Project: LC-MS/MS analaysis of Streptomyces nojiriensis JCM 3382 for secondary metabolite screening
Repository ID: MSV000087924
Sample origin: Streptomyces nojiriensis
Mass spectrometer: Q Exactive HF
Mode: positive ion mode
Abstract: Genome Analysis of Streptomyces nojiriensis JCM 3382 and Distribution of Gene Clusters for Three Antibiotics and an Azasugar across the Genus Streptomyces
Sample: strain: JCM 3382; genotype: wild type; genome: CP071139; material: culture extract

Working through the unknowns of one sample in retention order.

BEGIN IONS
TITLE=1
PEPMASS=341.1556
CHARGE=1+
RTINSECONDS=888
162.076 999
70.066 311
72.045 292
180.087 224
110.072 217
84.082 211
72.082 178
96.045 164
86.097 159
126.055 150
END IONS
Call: Likely formula C12H24N2O9 ([M+H]+, ion C12H25N2O9+). (p = 0.88).
Peak formulas, by exact mass: 180.087 C6H14NO5+; 162.076 C6H12NO4+; 126.055 C6H8NO2+; 96.045 C5H6NO+; 86.097 C5H12N+; 84.082 C5H10N+; 72.082 C4H10N+; 72.045 C3H6NO+; 70.066 C4H8N+

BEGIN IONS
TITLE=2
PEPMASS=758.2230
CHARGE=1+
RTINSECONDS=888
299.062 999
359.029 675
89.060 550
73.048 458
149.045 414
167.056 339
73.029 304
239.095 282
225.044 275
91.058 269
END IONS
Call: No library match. Formula: undetermined. Low-mass fragments fit 149.045 C5H9O5+, 89.060 C4H9O2+.

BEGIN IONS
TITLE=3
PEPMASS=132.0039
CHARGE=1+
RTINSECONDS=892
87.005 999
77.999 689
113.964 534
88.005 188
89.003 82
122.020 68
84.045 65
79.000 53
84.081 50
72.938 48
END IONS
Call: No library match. Formula: undetermined.

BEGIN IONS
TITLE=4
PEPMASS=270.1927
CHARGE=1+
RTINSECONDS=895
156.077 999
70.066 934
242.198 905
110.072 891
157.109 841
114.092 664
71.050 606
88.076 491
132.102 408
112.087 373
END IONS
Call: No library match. Formula: undetermined. Neutral losses: CO to 242.198. Low-mass fragments fit 157.109 C6H13N4O+, 156.077 C6H10N3O2+, 112.087 C5H10N3+, 110.072 C5H8N3+.

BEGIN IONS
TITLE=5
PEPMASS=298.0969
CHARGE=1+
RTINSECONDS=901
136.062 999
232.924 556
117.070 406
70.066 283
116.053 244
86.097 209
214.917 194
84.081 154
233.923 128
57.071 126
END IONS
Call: Tentatively 5'-methylthioadenosine, CSCC1OC(n2cnc3c(N)ncnc32)C(O)C1O or a related isomer (C11H15N5O3S, [M+H]+). (p = 0.56).
Possible structures for C11H15N5O3S [M+H]+ (probability): 5'-methylthioadenosine, CSCC1OC(n2cnc3c(N)ncnc32)C(O)C1O (35%); something else (65%)
Peak formulas, by exact mass: 136.062 C5H6N5+; 116.053 C5H10NS+; 86.097 C5H12N+; 84.081 C5H10N+; 70.066 C4H8N+; 57.071 C4H9+

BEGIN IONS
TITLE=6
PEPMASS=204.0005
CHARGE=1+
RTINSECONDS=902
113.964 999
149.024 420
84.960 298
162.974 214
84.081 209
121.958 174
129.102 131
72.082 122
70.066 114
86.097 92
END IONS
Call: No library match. Formula: undetermined.

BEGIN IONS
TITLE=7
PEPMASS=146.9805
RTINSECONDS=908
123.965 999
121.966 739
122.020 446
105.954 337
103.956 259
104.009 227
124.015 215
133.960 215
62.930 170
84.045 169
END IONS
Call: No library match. Formula: undetermined.

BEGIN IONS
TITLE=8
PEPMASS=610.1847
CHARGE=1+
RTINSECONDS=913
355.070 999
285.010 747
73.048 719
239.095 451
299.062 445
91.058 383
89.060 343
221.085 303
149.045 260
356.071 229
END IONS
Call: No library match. Formula: undetermined. Low-mass fragments fit 149.045 C5H9O5+, 89.060 C4H9O2+.

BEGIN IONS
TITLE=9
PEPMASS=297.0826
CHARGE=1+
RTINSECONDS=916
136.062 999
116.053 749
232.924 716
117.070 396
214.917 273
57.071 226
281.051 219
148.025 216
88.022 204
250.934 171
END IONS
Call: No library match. Formula: undetermined. Low-mass fragments fit 136.062 C5H6N5+.

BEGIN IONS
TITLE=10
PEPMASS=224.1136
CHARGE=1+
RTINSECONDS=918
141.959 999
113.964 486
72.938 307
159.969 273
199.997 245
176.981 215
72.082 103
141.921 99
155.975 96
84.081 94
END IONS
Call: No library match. Formula: undetermined. Low-mass fragments fit 84.081 C5H10N+.

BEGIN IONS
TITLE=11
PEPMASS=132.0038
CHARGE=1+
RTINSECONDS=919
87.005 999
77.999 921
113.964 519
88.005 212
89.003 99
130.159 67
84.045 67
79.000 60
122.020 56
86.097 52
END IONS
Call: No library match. Formula: undetermined.

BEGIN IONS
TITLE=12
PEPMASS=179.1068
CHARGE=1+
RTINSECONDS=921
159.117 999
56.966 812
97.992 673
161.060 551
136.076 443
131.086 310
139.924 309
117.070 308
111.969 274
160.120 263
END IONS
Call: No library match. Formula: undetermined. Low-mass fragments fit 136.076 C8H10NO+, 131.086 C10H11+, 117.070 C9H9+.

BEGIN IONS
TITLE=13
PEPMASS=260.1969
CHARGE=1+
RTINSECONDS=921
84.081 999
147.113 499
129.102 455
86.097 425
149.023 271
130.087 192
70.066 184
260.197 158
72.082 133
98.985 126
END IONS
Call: Tentatively Lysyl-Isoleucine, CCC(C)C(NC(=O)C(N)CCCCN)C(=O)O or a related isomer (C12H25N3O3, [M+H]+). Class: Carboxylic acids and derivatives. (p = 0.55).
Possible structures for C12H25N3O3 [M+H]+ (probability): Lysyl-Isoleucine, CCC(C)C(NC(=O)C(N)CCCCN)C(=O)O (5%); H-Lys-Leu-OH, CC(C)CC(NC(=O)C(N)CCCCN)C(=O)O (4%); leucyllysine, CC(C)CC(N)C(=O)NC(CCCCN)C(=O)O (3%); something else (88%)
Peak formulas, by exact mass: 260.197 C12H26N3O3+ precursor; 147.113 C6H15N2O2+; 130.087 C6H12NO2+; 129.102 C6H13N2O+; 86.097 C5H12N+; 84.081 C5H10N+; 72.082 C4H10N+; 70.066 C4H8N+

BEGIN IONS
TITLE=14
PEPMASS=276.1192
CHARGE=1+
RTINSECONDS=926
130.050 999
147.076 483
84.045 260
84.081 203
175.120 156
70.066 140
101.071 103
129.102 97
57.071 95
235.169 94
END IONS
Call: Ion formula C10H18N3O6+; adduct and structure open. Class: Carboxylic acids and derivatives. A better scan would help confirm this. (p = 0.96).
Peak formulas, by exact mass: 147.076 C5H11N2O3+; 130.050 C5H8NO3+; 129.102 C6H13N2O+; 101.071 C4H9N2O+; 84.081 C5H10N+; 84.045 C4H6NO+; 70.066 C4H8N+; 57.071 C4H9+

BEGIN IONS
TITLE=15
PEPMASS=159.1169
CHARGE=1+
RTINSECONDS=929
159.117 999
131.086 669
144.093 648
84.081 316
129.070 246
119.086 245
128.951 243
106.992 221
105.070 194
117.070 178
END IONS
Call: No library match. Formula: undetermined. Neutral losses: C2H4 to 131.086, C3H6 to 117.070. Low-mass fragments fit 131.086 C10H11+, 129.070 C10H9+, 119.086 C9H11+, 117.070 C9H9+, 105.070 C8H9+.

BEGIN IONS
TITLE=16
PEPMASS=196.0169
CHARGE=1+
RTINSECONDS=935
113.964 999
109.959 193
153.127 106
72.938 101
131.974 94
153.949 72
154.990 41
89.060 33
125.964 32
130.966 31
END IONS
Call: Reads as inorganic or metal-containing ion. (p = 0.80)

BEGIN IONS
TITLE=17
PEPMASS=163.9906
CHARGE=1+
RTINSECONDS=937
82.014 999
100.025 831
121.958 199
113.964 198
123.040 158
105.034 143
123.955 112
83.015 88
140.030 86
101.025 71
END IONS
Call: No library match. Formula: undetermined.

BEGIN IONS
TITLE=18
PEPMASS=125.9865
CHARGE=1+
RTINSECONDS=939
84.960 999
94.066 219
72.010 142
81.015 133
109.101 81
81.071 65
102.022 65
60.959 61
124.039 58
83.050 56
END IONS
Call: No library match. Formula: undetermined.

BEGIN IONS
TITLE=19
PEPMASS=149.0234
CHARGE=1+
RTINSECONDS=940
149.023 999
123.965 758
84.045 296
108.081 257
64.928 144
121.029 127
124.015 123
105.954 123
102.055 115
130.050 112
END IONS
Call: Best ion formula, uncertain: C8H5O3+. The call may need more than this one scan. Much of the strong signal is not assigned to this ion.

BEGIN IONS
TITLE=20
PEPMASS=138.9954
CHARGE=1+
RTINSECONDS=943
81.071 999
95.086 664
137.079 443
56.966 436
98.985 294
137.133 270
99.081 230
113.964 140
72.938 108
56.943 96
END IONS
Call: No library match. Formula: undetermined.

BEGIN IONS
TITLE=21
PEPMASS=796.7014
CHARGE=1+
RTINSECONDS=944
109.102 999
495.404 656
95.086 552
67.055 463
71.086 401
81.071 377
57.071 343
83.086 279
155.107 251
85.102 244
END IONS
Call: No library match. Formula: undetermined. Low-mass fragments fit 155.107 C9H15O2+, 109.102 C8H13+, 95.086 C7H11+, 85.102 C6H13+, 83.086 C6H11+, 81.071 C6H9+.

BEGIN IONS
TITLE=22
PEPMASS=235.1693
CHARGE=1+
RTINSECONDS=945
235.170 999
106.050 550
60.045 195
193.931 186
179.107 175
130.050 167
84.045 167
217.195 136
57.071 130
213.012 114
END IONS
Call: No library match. Formula: undetermined. Neutral losses: C4H8 to 179.107.

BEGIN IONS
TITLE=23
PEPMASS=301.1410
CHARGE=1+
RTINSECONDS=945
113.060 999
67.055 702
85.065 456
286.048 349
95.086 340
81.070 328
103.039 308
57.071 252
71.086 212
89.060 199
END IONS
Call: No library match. Formula: undetermined. Low-mass fragments fit 113.060 C6H9O2+, 103.039 C4H7O3+, 95.086 C7H11+, 89.060 C4H9O2+, 85.065 C5H9O+, 81.070 C6H9+.

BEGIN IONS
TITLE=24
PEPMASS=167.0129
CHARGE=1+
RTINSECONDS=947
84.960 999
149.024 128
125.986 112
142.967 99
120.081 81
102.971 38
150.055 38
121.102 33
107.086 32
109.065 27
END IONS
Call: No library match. Formula: undetermined.

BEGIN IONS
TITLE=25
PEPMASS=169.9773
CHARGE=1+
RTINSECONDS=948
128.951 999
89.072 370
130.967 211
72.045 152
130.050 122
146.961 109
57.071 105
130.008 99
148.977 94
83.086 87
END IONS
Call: Likely iron adduct ion: FeC4H6N2O2+. (p = 0.97)

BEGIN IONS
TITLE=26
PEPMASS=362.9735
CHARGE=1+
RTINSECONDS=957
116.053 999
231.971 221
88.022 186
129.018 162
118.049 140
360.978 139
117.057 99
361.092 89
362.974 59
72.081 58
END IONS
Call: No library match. Formula: undetermined. Low-mass fragments fit 129.018 C5H5O4+, 72.081 C4H10N+.

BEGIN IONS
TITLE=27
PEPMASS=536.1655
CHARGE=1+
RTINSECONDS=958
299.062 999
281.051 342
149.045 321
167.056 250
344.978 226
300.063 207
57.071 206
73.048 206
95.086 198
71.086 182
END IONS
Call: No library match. Formula: undetermined. Low-mass fragments fit 149.045 C5H9O5+, 95.086 C7H11+.

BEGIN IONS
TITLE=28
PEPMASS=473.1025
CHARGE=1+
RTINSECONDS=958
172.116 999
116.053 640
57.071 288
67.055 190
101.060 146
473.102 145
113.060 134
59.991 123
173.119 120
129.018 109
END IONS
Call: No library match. Formula: undetermined. Low-mass fragments fit 129.018 C5H5O4+, 113.060 C6H9O2+, 101.060 C5H9O2+.

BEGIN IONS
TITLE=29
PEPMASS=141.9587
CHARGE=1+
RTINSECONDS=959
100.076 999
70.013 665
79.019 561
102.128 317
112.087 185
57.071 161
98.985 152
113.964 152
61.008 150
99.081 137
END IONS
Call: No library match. Formula: undetermined. Neutral losses: CO to 113.964.

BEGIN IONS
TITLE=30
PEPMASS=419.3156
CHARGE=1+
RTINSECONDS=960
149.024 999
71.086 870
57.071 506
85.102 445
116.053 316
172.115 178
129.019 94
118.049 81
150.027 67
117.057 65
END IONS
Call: Likely formula C26H42O4 ([M+H]+, ion C26H43O4+). Class: Benzene and substituted derivatives. (p = 0.95).
Possible structures for C26H42O4 [M+H]+ (probability): Diisononyl phthalate, CC(C)CCCCCCOC(=O)c1ccccc1C(=O)OCCCCCCC(C)C (30%); Bis(3,5,5-trimethylhexyl) phthalate, CC(CCOC(=O)c1ccccc1C(=O)OCCC(C)CC(C)(C)C)CC(C)(C)C (5%); bis(2,4-dimethylheptyl) benzene-1,2-dicarboxylate, CCCC(C)CC(C)COC(=O)c1ccccc1C(=O)OCC(C)CC(C)CCC (3%); something else (62%)
Peak formulas, by exact mass: 149.024 C8H5O3+; 129.019 C5H5O4+; 85.102 C6H13+; 71.086 C5H11+; 57.071 C4H9+
